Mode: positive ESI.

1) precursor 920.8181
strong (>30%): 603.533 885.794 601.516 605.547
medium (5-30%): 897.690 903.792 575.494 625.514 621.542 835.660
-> Tentative composition C57H110NO7+. Retention time: 9.7 min.
Fragment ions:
  575.494: C36H65NO4+•
  603.533: C39H71O4+
  605.547: C39H73O4+
  885.794: C57H105O6+ (H2O + NH3 lost)

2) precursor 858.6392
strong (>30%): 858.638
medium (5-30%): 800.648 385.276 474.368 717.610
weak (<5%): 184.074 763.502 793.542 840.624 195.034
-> Tentative composition C51H89NO7P+. Retention time: 8.3 min.
Fragment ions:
  184.074: C5H15NO4P+
  385.276: C25H37O3+
  474.368: C26H53NO4P+
  840.624: C51H87NO6P+ (H2O lost)
  858.638: C51H89NO7P+ precursor

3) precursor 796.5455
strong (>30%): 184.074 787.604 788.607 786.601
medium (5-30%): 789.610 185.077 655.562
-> C44H79NO9P+; most likely C44H78NO9P as [M+H]+. No structure assigned. Retention time: 7.1 min.

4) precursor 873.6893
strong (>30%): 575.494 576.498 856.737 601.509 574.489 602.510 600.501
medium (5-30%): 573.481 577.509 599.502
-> The ion is C55H94NaO6+. Another ion of the same compound would help confirm this. Retention time: 10.0 min.

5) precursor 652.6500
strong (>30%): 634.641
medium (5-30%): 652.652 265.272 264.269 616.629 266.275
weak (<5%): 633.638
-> The ion is C42H84NO3+. The selected precursor is its M+2 isotope peak. Retention time: 9.0 min.

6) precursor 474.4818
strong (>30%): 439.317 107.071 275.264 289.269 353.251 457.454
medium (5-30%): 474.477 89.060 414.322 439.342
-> Small ions: 107.071 C4H11O3+, 89.060 C4H9O2+. Formula: undetermined. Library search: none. Retention time: 7.9 min.

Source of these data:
Source: Homo sapiens
Run details: method: positive mode; material: serum; treatment: aromatase inhibitor therapy; time: 3 months; clinical group: no significant arthralgia, stayed on therapy
Title: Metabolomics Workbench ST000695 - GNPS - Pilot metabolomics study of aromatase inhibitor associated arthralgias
